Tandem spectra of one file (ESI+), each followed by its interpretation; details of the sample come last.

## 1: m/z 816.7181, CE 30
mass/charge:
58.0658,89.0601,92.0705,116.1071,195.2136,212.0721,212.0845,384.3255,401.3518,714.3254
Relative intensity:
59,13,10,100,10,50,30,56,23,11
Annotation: Fragments with one fitting formula: 116.1071 C6H14NO+, 92.0705 C3H10NO2+, 89.0601 C4H9O2+. Retention 6.8 min.

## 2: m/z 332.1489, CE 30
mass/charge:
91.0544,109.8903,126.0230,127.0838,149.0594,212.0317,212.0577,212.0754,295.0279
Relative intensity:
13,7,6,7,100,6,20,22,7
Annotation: Ion formula probably C18H22NO5+. Retention 6.8 min.
Fragment ions: m/z 149.0594 C9H9O2+ | m/z 91.0544 C7H7+

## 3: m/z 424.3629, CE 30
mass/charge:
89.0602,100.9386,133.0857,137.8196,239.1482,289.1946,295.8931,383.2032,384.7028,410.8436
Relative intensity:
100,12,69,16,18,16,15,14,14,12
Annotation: [M+NH4]+ of C22H46O6; a weak lead is Laureth-5, CCCCCCCCCCCCOCCOCCOCCOCCOCCO or something close to it. Retention 6.8 min.
Chance of each structure for C22H46O6 [M+NH4]+: Laureth-5, CCCCCCCCCCCCOCCOCCOCCOCCOCCO: 0.57 | not listed: 0.43
Fragment ions: m/z 239.1482 C10H23O6+

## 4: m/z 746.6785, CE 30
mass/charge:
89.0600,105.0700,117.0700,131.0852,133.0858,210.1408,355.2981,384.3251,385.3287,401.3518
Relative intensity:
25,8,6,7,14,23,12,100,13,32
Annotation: Fragments with one fitting formula: 133.0858 C6H13O3+, 131.0852 C10H11+, 117.0700 C9H9+, 105.0700 C8H9+, 89.0600 C4H9O2+. Retention 6.9 min.

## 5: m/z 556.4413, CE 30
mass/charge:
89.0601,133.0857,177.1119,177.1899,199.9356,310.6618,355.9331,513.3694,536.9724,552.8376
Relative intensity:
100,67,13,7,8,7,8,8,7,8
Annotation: C28H62NO9+; most likely C28H58O9 as [M+NH4]+. No structure assigned. This spectrum alone may not be enough to confirm it. Retention 6.9 min.
Chance of each structure for C28H58O9 [M+NH4]+: Octaethylene glycol monododecyl ether, CCCCCCCCCCCCOCCOCCOCCOCCOCCOCCOCCOCCO: 0.52 | not listed: 0.48
Fragment ions: m/z 177.1119 C8H17O4+ | m/z 133.0857 C6H13O3+ | m/z 89.0601 C4H9O2+

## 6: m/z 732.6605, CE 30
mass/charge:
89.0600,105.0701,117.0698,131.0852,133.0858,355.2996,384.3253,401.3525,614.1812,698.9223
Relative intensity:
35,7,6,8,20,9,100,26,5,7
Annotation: Fragments with one fitting formula: 133.0858 C6H13O3+, 131.0852 C10H11+, 117.0698 C9H9+, 105.0701 C8H9+, 89.0600 C4H9O2+. Retention 6.9 min.

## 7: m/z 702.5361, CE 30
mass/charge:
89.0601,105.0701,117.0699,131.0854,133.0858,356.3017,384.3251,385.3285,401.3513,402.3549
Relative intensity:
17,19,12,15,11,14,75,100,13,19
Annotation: Likely siloxane background ion. This scan alone may not settle the call. The spectrum may be mixed. Retention 6.9 min.

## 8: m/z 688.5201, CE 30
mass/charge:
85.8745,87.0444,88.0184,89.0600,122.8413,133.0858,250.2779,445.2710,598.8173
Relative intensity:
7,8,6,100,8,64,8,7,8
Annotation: C34H74NO12+; most likely C34H70O12 as [M+NH4]+. No structure assigned. Class: Organooxygen compounds. Retention 6.9 min.
Chance of each structure for C34H70O12 [M+NH4]+: CCCCCCCCCCCCOCCOCCOCCOCCOCCOCCOCCOCCOCCOCCOCCO: 0.18 | CCCCCCCCCCC(C)OCCOCCOCCOCCOCCOCCOCCOCCOCCOCCOCCO (in silico): 0.04 | not listed: 0.78
Fragment ions: m/z 133.0858 C6H13O3+ | m/z 89.0600 C4H9O2+ | m/z 87.0444 C4H7O2+

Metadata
Mass spectrometer: Thermo Q Exactive HF-X Orbitrap
Preparation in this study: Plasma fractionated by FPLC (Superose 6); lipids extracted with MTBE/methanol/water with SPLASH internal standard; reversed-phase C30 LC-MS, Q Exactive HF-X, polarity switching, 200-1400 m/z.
Method: reversed phase C30, polarity switching
Run type: pooled QC
Sample metadata: sec fraction: QC Pool; chromatography: Reversed phase; Thermo Accucore C30 (150 x 2.1 mm, 2.6 µm); sample source: Plasma VLDL Fraction
Data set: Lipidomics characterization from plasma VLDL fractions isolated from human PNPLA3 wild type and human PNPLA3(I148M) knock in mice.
